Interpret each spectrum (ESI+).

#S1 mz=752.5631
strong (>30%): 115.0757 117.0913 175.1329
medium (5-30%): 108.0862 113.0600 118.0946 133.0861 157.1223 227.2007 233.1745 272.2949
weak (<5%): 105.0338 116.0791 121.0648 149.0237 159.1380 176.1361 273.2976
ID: Candidate ion formulas, none certain: C43H78NO9+ (80% of fragment height); C50H74NO4+ (80% of fragment height). RT = 30.5 min

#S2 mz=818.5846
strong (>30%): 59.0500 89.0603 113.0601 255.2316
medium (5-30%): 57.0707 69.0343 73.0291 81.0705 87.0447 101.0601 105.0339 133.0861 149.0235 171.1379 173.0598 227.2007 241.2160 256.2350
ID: Tentative composition C40H84NO15+. RT = 30.5 min.
Peaks:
- 255.2316 C16H31O2+
- 241.2160 C15H29O2+
- 227.2007 C14H27O2+
- 171.1379 C10H19O2+
- 113.0601 C6H9O2+
- 105.0339 C7H5O+
- 101.0601 C5H9O2+
- 89.0603 C4H9O2+
- 87.0447 C4H7O2+
- 81.0705 C6H9+
- 73.0291 C3H5O2+
- 69.0343 C4H5O+
- 59.0500 C3H7O+
- 57.0707 C4H9+
Structure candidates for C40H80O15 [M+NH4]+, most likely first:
- CCCCCCCCCCCCCC(=O)OCCOCCOCCOCCOCCOCCOCCOCCOCCOCCOCCOCCOCCO (28%)
- not listed (72%)

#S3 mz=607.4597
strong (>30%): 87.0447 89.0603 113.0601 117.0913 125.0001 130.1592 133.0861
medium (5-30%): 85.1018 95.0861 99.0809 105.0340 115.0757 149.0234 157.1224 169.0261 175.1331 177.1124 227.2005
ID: Small ions: 130.1592 C8H20N+, 89.0603 C4H9O2+, 87.0447 C4H7O2+, 85.1018 C6H13+. Possible markers: 89.0603 (polyethylene glycol unit). RT = 30.5 min

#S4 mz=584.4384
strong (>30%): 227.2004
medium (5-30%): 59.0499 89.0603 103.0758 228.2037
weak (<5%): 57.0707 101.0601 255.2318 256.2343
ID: Likely CCCCCCCCCCCC(=O)OCCOCCOCCOCCOCCOCCOCCOCCOC or a close isomer (C29H58O10, [M+NH4]+). RT = 30.7 min.
Peaks:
- 227.2004 C14H27O2+
- 103.0758 C5H11O2+
- 89.0603 C4H9O2+
- 59.0499 C3H7O+
Structure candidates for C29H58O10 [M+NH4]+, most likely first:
- CCCCCCCCCCCC(=O)OCCOCCOCCOCCOCCOCCOCCOCCOC (73%)
- not listed (27%)

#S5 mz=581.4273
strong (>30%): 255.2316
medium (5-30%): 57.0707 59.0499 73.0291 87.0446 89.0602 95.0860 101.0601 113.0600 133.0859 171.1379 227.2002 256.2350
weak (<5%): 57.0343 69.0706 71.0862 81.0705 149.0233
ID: Candidate ion formulas, none certain: C30H61O10+ (90% of fragment height); C31H57N4O6+ (93% of fragment height); C29H62N2O7P+ (100% of fragment height). Small ions: 89.0602 C4H9O2+, 87.0446 C4H7O2+, 73.0291 C3H5O2+, 59.0499 C3H7O+, 57.0707 C4H9+. Possible markers: 89.0602 (polyethylene glycol unit). RT = 30.7 min

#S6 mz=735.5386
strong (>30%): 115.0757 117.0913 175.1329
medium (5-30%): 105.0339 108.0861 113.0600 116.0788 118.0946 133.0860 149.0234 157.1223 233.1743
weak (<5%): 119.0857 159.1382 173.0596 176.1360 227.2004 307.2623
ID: Candidate ion formulas, none certain: C43H75O9+ (82% of fragment height). RT = 30.7 min

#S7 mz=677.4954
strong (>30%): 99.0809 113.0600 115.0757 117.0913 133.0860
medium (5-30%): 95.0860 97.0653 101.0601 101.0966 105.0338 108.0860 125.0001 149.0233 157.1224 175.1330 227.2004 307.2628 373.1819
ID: Candidate ion formulas, none certain: C47H65O3+ (89% of fragment height). RT = 30.8 min

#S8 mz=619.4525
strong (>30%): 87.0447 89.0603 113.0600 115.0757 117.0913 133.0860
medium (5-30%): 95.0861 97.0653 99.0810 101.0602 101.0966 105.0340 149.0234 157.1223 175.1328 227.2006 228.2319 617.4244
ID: Small ions: 89.0603 C4H9O2+, 87.0447 C4H7O2+. Possible markers: 89.0603 (polyethylene glycol unit). RT = 30.8 min

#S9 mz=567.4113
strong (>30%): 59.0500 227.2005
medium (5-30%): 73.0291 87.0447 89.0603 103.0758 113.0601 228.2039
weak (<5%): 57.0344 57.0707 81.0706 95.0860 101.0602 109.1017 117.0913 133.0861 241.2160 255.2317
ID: Candidate ion formulas, none certain: C29H59O10+ (90% of fragment height). Small ions: 89.0603 C4H9O2+, 87.0447 C4H7O2+, 73.0291 C3H5O2+, 59.0500 C3H7O+. Possible markers: 89.0603 (polyethylene glycol unit). RT = 30.8 min

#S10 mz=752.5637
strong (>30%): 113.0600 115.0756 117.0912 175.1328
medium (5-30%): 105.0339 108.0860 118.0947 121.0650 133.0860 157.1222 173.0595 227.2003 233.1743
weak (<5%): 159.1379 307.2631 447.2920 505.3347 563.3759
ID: Candidate ion formulas, none certain: C43H79NO7P+ (92% of fragment height). RT = 30.9 min

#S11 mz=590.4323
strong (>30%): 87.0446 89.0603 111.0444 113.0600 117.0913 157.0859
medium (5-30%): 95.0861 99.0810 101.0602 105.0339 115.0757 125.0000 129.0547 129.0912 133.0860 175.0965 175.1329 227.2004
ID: Small ions: 89.0603 C4H9O2+, 87.0446 C4H7O2+. Possible markers: 89.0603 (polyethylene glycol unit). RT = 30.9 min

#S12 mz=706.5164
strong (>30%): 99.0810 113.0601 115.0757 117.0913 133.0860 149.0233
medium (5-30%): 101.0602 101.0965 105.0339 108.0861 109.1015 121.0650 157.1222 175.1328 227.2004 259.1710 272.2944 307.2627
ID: Candidate ion formulas, none certain: C41H73NO6P+ (96% of fragment height). RT = 31.0 min

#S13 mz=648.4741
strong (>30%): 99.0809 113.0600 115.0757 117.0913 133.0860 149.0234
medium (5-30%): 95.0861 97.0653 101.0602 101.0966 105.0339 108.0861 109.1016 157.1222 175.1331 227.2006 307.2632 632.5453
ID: No confident match or formula. RT = 31.0 min

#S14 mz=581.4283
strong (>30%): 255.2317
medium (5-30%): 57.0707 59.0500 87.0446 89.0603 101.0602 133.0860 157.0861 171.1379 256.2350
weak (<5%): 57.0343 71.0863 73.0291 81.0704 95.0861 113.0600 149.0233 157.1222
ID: Candidate ion formulas, none certain: C30H61O10+ (93% of fragment height); C29H62N2O7P+ (100% of fragment height). Small ions: 89.0603 C4H9O2+, 87.0446 C4H7O2+, 59.0500 C3H7O+, 57.0707 C4H9+. Possible markers: 89.0603 (polyethylene glycol unit). RT = 31.1 min

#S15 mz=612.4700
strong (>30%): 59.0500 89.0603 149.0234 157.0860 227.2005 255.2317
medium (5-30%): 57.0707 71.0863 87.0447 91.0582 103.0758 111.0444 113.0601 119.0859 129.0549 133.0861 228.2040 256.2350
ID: Tentative composition C31H66NO10+. RT = 31.2 min.
Peaks:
- 255.2317 C16H31O2+
- 227.2005 C14H27O2+
- 157.0860 C8H13O3+
- 129.0549 C6H9O3+
- 119.0859 C9H11+
- 113.0601 C6H9O2+
- 111.0444 C6H7O2+
- 103.0758 C5H11O2+
- 89.0603 C4H9O2+
- 87.0447 C4H7O2+
- 71.0863 C5H11+
- 59.0500 C3H7O+
- 57.0707 C4H9+
Structure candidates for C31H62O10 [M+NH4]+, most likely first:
- CCCCCCCCCCCCCC(=O)OCCOCCOCCOCCOCCOCCOCCOCCOC (in silico) (10%)
- CCCCCCCCCCCC(=O)OCCOCCOCCOCCOCCOCCOCCOCCOC(C)C (5%)
- not listed (85%)

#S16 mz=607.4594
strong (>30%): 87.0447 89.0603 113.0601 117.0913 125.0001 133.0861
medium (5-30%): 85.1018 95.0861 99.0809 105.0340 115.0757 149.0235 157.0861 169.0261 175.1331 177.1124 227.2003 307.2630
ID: Small ions: 89.0603 C4H9O2+, 87.0447 C4H7O2+, 85.1018 C6H13+. Possible markers: 89.0603 (polyethylene glycol unit). RT = 31.3 min

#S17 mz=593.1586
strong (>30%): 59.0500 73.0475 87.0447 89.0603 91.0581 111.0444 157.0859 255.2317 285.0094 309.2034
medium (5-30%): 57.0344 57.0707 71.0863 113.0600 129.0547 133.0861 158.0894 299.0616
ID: Likely siloxane background ion. A better scan would help confirm this. RT = 31.3 min

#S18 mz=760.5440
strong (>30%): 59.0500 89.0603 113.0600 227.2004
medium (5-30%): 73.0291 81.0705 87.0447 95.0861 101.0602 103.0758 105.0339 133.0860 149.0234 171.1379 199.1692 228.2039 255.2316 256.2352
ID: Tentatively CCCCCCCCCCCC(=O)OCCOCCOCCOCCOCCOCCOCCOCCOCCOCCOCCOCCOC or a related isomer (C37H74O14, [M+NH4]+). RT = 31.3 min.
Peaks:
- 255.2316 C16H31O2+
- 227.2004 C14H27O2+
- 199.1692 C12H23O2+
- 171.1379 C10H19O2+
- 113.0600 C6H9O2+
- 105.0339 C7H5O+
- 103.0758 C5H11O2+
- 101.0602 C5H9O2+
- 95.0861 C7H11+
- 89.0603 C4H9O2+
- 87.0447 C4H7O2+
- 81.0705 C6H9+
- 73.0291 C3H5O2+
- 59.0500 C3H7O+
Structure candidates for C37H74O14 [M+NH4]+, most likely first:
- CCCCCCCCCCCC(=O)OCCOCCOCCOCCOCCOCCOCCOCCOCCOCCOCCOCCOC (33%)
- not listed (67%)

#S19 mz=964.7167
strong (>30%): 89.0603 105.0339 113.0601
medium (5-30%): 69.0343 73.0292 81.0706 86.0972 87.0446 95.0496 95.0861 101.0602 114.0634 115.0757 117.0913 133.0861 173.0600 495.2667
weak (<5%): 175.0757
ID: Small ions: 89.0603 C4H9O2+, 87.0446 C4H7O2+, 86.0972 C5H12N+, 81.0706 C6H9+, 73.0292 C3H5O2+. Possible markers: 89.0603 (polyethylene glycol unit). RT = 31.3 min

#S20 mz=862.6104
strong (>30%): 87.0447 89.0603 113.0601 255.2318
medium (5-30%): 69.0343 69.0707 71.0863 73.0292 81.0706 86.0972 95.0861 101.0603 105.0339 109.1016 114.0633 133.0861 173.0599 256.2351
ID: Small ions: 89.0603 C4H9O2+, 87.0447 C4H7O2+, 86.0972 C5H12N+, 81.0706 C6H9+, 73.0292 C3H5O2+, 71.0863 C5H11+, 69.0707 C5H9+. Possible markers: 89.0603 (polyethylene glycol unit). RT = 31.3 min

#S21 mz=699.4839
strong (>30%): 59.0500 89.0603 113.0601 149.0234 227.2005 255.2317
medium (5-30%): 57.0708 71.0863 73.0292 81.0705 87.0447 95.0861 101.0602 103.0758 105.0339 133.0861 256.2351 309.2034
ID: Small ions: 89.0603 C4H9O2+, 87.0447 C4H7O2+, 81.0705 C6H9+, 73.0292 C3H5O2+, 71.0863 C5H11+, 59.0500 C3H7O+, 57.0708 C4H9+. Possible markers: 89.0603 (polyethylene glycol unit). RT = 31.3 min

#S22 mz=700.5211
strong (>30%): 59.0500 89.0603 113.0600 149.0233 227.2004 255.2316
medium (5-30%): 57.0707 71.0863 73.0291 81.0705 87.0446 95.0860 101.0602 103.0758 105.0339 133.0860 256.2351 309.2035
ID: Tentative composition C35H74NO12+. RT = 31.3 min.
Peaks:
- 255.2316 C16H31O2+
- 227.2004 C14H27O2+
- 113.0600 C6H9O2+
- 105.0339 C7H5O+
- 103.0758 C5H11O2+
- 101.0602 C5H9O2+
- 95.0860 C7H11+
- 89.0603 C4H9O2+
- 87.0446 C4H7O2+
- 81.0705 C6H9+
- 73.0291 C3H5O2+
- 71.0863 C5H11+
- 59.0500 C3H7O+
- 57.0707 C4H9+
Structure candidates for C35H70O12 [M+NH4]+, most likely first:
- CCCCCCCCCCCCCC(=O)OCCOCCOCCOCCOCCOCCOCCOCCOCCOCCOC (29%)
- not listed (71%)

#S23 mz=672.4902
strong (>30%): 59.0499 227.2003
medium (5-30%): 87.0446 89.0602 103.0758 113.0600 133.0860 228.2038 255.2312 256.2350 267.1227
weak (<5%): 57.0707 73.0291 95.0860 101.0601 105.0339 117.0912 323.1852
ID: Tentatively CCCCCCCCCCCC(=O)OCCOCCOCCOCCOCCOCCOCCOCCOCCOCCOC or a related isomer (C33H66O12, [M+NH4]+). RT = 31.4 min.
Peaks:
- 323.1852 C18H27O5+
- 267.1227 C14H19O5+
- 255.2312 C16H31O2+
- 227.2003 C14H27O2+
- 117.0912 C6H13O2+
- 113.0600 C6H9O2+
- 105.0339 C7H5O+
- 103.0758 C5H11O2+
- 101.0601 C5H9O2+
- 95.0860 C7H11+
- 89.0602 C4H9O2+
- 87.0446 C4H7O2+
- 73.0291 C3H5O2+
- 59.0499 C3H7O+
- 57.0707 C4H9+
Structure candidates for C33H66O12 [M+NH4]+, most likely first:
- CCCCCCCCCCCC(=O)OCCOCCOCCOCCOCCOCCOCCOCCOCCOCCOC (41%)
- not listed (59%)

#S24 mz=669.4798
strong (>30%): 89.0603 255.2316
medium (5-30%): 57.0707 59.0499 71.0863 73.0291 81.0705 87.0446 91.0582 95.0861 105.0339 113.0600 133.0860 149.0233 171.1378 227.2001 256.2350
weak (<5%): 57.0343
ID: Small ions: 89.0603 C4H9O2+, 87.0446 C4H7O2+, 81.0705 C6H9+, 73.0291 C3H5O2+, 71.0863 C5H11+, 59.0499 C3H7O+, 57.0707 C4H9+. Possible markers: 89.0603 (polyethylene glycol unit). RT = 31.4 min

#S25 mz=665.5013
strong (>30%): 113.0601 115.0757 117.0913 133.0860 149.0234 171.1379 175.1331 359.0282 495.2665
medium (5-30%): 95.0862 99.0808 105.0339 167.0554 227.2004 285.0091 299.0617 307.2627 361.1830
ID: Not annotated. RT = 31.4 min

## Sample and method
Sample origin: Theonella swinhoei
Instrument: Q Exactive
Strain: yellow chemotype
Study: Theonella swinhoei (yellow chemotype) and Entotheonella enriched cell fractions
